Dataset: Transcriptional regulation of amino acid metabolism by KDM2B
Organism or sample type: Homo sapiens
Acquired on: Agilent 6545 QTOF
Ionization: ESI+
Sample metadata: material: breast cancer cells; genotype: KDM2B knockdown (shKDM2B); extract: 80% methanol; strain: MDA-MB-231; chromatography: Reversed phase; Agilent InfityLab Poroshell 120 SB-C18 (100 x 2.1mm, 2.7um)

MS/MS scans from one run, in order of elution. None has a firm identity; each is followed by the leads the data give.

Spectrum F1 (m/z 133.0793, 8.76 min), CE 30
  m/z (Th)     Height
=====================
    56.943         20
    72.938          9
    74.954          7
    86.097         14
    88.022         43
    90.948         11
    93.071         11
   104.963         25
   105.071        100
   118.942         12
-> Best ion formula, uncertain: C5H13N2S+. Some main peaks are unassigned, so the spectrum may be mixed.

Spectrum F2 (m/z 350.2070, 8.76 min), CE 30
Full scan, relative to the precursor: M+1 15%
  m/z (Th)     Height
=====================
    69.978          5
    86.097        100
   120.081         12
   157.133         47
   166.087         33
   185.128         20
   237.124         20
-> Likely Ile-Ala-Phe, CCC(C)C(N)C(=O)NC(C)C(=O)NC(Cc1ccccc1)C(=O)O or a close isomer (C18H27N3O4, [M+H]+). Likely class: Polypeptides.
Peak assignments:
- m/z 86.097 C5H12N+
- m/z 120.081 C8H10N+
- m/z 157.133 C8H17N2O+
- m/z 166.087 C9H12NO2+
- m/z 185.128 C9H17N2O2+
- m/z 237.124 C12H17N2O3+
Possible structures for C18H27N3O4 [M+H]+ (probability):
- Ile-Ala-Phe, CCC(C)C(N)C(=O)NC(C)C(=O)NC(Cc1ccccc1)C(=O)O: 0.73
- Leu-Ala-Phe, CC(C)CC(N)C(=O)NC(C)C(=O)NC(Cc1ccccc1)C(=O)O: 0.06
- something else: 0.21

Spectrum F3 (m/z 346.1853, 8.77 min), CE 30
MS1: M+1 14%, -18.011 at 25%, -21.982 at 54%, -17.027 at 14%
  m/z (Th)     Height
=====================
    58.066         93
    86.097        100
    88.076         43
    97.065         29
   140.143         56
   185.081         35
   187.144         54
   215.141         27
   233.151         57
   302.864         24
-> The ion is C16H28NO7+. This scan alone may not settle the call.
Peak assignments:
- m/z 97.065 C6H9O+
- m/z 185.081 C9H13O4+

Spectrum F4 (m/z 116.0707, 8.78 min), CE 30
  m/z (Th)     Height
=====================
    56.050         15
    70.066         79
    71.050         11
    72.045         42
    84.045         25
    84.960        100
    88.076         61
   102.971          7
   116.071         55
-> Ion C5H10NO2+, likely [M+H]+ of C5H9NO2; structure open.
Peak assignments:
- m/z 56.050 C3H6N+ (C2H4O2 lost)
- m/z 70.066 C4H8N+ (CH2O2 lost)
- m/z 71.050 C4H7O+ (CH3NO lost)
- m/z 72.045 C3H6NO+ (C2H4O lost)
- m/z 84.045 C4H6NO+ (CH4O lost)
- m/z 88.076 C4H10NO+ (CO lost)
- m/z 116.071 precursor

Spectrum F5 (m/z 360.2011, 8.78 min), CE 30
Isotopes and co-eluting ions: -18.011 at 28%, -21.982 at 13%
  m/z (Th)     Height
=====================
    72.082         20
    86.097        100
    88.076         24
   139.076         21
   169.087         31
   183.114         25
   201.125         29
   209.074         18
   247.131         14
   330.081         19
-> Best ion formula, uncertain: C17H30NO7+. This scan alone may not settle the call.
Peak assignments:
- m/z 72.082 C4H10N+
- m/z 86.097 C5H12N+
- m/z 88.076 C4H10NO+
- m/z 139.076 C8H11O2+
- m/z 169.087 C9H13O3+

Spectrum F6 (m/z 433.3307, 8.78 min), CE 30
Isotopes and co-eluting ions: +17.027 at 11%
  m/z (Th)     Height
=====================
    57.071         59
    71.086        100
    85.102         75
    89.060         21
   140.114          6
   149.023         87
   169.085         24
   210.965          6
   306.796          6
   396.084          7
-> Best ion formula, uncertain: C27H45O4+. The call may need more than this one scan.
Peak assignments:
- m/z 57.071 C4H9+
- m/z 71.086 C5H11+
- m/z 85.102 C6H13+
- m/z 149.023 C8H5O3+

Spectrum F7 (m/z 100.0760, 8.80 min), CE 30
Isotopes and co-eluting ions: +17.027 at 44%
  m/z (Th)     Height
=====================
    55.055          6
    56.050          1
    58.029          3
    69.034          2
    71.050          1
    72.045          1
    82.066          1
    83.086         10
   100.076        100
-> Best ion formula, uncertain: C5H10NO+.
Peak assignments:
- m/z 55.055 C4H7+ (CH3NO lost)
- m/z 56.050 C3H6N+ (C2H4O lost)
- m/z 58.029 C2H4NO+ (C3H6 lost)
- m/z 69.034 C4H5O+ (CH5N lost)
- m/z 71.050 C4H7O+ (CH3N lost)
- m/z 72.045 C3H6NO+ (C2H4 lost)
- m/z 82.066 C5H8N+ (H2O lost)
- m/z 100.076 precursor

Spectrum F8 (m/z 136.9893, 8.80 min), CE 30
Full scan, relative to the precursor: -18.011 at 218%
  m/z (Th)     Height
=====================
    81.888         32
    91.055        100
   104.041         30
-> Reads as iron adduct ion (FeC2H9O3+). This scan alone may not settle the call.

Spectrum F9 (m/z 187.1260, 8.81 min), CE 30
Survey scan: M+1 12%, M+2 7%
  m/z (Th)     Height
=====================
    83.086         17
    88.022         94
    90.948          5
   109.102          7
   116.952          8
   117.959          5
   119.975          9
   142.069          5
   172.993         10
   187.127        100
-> Ion C9H19N2S+, likely [M+H]+ of C9H18N2S; structure open.
Peak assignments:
- m/z 83.086 C6H11+
- m/z 88.022 C3H6NS+ (C6H13N lost)
- m/z 109.102 C8H13+ (CH6N2S lost)
- m/z 142.069 C7H12NS+ (C2H7N lost)
- m/z 187.127 precursor
Possible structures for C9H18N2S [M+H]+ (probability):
- 3-cyclohexyl-1,1-dimethylthiourea, CN(C)C(=S)NC1CCCCC1: 0.45
- something else: 0.55

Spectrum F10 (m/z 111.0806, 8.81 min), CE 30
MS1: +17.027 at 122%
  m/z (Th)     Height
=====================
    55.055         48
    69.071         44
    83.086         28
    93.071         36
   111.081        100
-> The ion is C7H11O+.
Peak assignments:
- m/z 55.055 C4H7+ (C3H4O lost)
- m/z 69.071 C5H9+ (C2H2O lost)
- m/z 83.086 C6H11+ (CO lost)
- m/z 93.071 C7H9+ (H2O lost)
- m/z 111.081 precursor
Possible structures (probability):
- 5-propyloxolan-2-one, CCCC1CCC(=O)O1 as [M+H-H2O]+: 0.30
- 2-Ethyl-5-methylfuran, CCc1ccc(C)o1 as [M+H]+: 0.03
- something else: 0.67

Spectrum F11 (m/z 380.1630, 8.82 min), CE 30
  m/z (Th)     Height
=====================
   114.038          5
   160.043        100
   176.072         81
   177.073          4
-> Tentative formulas, best first: C18H26N3O4S+ (82% of fragment height). If right, neutral C18H25N3O4S, [M+H]+. Assuming C18H26N3O4S+: main product ions: 176.072 C10H10NO2+, 160.043 C6H10NO2S+, 114.038 C5H8NS+.

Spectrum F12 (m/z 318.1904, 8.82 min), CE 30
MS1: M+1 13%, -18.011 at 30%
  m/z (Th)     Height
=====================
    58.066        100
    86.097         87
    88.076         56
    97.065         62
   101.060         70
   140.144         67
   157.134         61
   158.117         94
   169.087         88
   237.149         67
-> Best ion formula, uncertain: C15H28NO6+.
Peak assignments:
- m/z 58.066 C3H8N+
- m/z 86.097 C5H12N+
- m/z 88.076 C4H10NO+
- m/z 97.065 C6H9O+
- m/z 101.060 C5H9O2+
- m/z 140.144 C9H18N+
- m/z 158.117 C8H16NO2+
- m/z 169.087 C9H13O3+
- m/z 237.149 C14H21O3+ (CH7NO3 lost)

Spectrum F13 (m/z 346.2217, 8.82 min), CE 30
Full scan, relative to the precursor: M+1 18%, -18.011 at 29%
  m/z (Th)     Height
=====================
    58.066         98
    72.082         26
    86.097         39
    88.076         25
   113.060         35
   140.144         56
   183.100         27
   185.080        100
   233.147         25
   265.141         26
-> Best ion formula, uncertain: C17H32NO6+.
Peak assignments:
- m/z 113.060 C6H9O2+

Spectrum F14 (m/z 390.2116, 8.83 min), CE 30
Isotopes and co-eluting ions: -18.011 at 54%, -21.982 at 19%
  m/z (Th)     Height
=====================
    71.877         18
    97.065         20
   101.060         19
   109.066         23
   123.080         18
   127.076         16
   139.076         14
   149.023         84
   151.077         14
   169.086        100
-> Best ion formula, uncertain: C18H32NO8+. This scan alone may not settle the call.
Peak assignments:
- m/z 97.065 C6H9O+
- m/z 101.060 C5H9O2+
- m/z 109.066 C7H9O+
- m/z 123.080 C8H11O+
- m/z 127.076 C7H11O2+
- m/z 139.076 C8H11O2+
- m/z 149.023 C8H5O3+
- m/z 151.077 C9H11O2+
- m/z 169.086 C9H13O3+

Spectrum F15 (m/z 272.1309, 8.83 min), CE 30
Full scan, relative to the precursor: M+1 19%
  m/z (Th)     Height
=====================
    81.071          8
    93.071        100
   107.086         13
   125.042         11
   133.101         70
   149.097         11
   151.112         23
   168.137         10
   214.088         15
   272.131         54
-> Best ion formula, uncertain: C13H22NO3S+.
Peak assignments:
- m/z 81.071 C6H9+
- m/z 93.071 C7H9+
- m/z 107.086 C8H11+
- m/z 125.042 C7H9S+
- m/z 133.101 C10H13+
- m/z 149.097 C10H13O+
- m/z 151.112 C10H15O+
- m/z 272.131 precursor

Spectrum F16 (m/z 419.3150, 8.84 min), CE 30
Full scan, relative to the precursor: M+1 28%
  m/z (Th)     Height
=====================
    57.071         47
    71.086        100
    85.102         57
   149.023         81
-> Ion C26H43O4+, likely [M+H]+ of C26H42O4; structure open. The call may need more than this one scan.
Peak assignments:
- m/z 57.071 C4H9+
- m/z 71.086 C5H11+
- m/z 85.102 C6H13+
- m/z 149.023 C8H5O3+

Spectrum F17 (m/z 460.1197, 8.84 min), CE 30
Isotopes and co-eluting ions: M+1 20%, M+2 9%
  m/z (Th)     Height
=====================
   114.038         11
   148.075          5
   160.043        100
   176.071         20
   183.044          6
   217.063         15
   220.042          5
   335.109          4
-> Ion C18H26N3O7S2+, likely [M+H]+ of C18H25N3O7S2; structure open.
Peak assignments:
- m/z 114.038 C5H8NS+
- m/z 148.075 C9H10NO+
- m/z 160.043 C6H10NO2S+
- m/z 176.071 C10H10NO2+
- m/z 183.044 C4H11N2O4S+
Possible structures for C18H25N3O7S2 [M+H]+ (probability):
- CC1(C)SC(C(NC(=O)Cc2ccccc2)C(=O)NCCS(=O)(=O)O)NC1C(=O)O (in silico): 0.20
- something else: 0.80

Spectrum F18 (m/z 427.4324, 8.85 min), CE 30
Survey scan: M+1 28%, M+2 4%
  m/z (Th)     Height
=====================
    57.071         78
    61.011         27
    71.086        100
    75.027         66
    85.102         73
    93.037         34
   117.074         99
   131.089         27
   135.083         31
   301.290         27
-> Fragments with one fitting formula: 85.102 C6H13+, 71.086 C5H11+.

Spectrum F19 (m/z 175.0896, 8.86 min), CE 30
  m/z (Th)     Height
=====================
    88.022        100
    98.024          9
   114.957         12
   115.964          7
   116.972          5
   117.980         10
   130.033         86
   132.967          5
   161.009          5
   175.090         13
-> Ion C7H15N2OS+, likely [M+H]+ of C7H14N2OS; structure open.
Peak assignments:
- m/z 88.022 C3H6NS+ (C4H9NO lost)
- m/z 130.033 C5H8NOS+ (C2H7N lost)
- m/z 175.090 precursor
Possible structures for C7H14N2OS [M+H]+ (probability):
- N,N-dimethylmorpholine-4-carbothioamide, CN(C)C(=S)N1CCOCC1: 0.37
- something else: 0.63

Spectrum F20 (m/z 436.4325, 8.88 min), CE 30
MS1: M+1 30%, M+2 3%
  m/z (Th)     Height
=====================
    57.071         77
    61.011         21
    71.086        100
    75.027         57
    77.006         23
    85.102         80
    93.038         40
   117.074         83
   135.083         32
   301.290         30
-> Fragments with one fitting formula: 85.102 C6H13+, 71.086 C5H11+.

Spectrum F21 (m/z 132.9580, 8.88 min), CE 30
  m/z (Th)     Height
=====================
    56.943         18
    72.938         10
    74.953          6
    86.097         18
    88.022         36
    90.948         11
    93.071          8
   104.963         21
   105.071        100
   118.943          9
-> Not annotated. The spectrum may be mixed.

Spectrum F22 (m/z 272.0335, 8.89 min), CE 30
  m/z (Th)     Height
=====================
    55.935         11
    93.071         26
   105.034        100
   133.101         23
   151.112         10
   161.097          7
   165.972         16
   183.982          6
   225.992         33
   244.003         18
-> Losses from the precursor: C2H4 to 244.003, C2H6O to 225.992. Tentative formulas, best first: C9H10N3O5S+ (52% of fragment height).

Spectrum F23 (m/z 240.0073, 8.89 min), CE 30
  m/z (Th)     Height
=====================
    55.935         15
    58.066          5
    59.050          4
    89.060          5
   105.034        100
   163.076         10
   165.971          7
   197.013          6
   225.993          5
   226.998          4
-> Tentative formulas, best first: C8H6N3O4S+ (40% of fragment height).

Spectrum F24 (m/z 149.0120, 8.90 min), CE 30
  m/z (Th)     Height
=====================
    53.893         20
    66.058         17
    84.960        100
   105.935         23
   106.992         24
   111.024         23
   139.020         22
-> Likely inorganic or metal-containing ion. This scan alone may not settle the call.

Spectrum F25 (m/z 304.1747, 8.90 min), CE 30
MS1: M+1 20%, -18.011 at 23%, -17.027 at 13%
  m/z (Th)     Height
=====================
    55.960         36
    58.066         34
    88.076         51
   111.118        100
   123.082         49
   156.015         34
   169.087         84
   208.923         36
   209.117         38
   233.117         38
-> The ion is C14H26NO6+. This scan alone may not settle the call.
Peak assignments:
- m/z 111.118 C8H15+
- m/z 123.082 C8H11O+
- m/z 169.087 C9H13O3+
- m/z 209.117 C12H17O3+ (C2H9NO3 lost)

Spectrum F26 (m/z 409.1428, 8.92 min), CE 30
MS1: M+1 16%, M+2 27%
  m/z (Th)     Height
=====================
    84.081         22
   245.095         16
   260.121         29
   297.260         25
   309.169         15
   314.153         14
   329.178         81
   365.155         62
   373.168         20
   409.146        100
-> Losses from the precursor: HCl to 373.168, CO2 to 365.155. Fragments with one fitting formula: 84.081 C5H10N+. Commonly read as 84.081 (lysine or pipecolate immonium), though other structures fit. Tentative formulas, best first: C20H27ClN2O3P+ (66% of fragment height).

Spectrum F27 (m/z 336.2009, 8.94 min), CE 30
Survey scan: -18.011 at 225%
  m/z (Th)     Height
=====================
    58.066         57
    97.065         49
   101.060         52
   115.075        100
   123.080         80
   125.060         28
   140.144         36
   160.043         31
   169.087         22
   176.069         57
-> Best ion formula, uncertain: C15H30NO7+.
Peak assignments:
- m/z 97.065 C6H9O+
- m/z 101.060 C5H9O2+
- m/z 115.075 C6H11O2+
- m/z 123.080 C8H11O+
- m/z 125.060 C7H9O2+
- m/z 169.087 C9H13O3+

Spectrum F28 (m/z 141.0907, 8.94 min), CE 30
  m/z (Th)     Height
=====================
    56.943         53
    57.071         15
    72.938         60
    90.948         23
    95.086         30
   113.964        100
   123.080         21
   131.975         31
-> Ion C8H13O2+, likely [M+H]+ of C8H12O2; structure open. Some main peaks are unassigned, so the spectrum may be mixed.

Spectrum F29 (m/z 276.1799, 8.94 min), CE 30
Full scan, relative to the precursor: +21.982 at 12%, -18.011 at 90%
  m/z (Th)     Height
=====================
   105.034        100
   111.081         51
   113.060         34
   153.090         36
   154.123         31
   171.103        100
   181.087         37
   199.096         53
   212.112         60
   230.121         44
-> Best ion formula, uncertain: C13H26NO5+.
Peak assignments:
- m/z 105.034 C7H5O+
- m/z 111.081 C7H11O+
- m/z 113.060 C6H9O2+
- m/z 154.123 C9H16NO+
- m/z 171.103 C9H15O3+
- m/z 181.087 C10H13O3+ (C3H13NO2 lost)

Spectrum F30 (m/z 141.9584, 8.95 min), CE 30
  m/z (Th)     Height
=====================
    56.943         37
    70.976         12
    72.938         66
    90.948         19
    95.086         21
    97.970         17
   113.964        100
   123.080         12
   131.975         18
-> Likely inorganic or metal-containing ion.
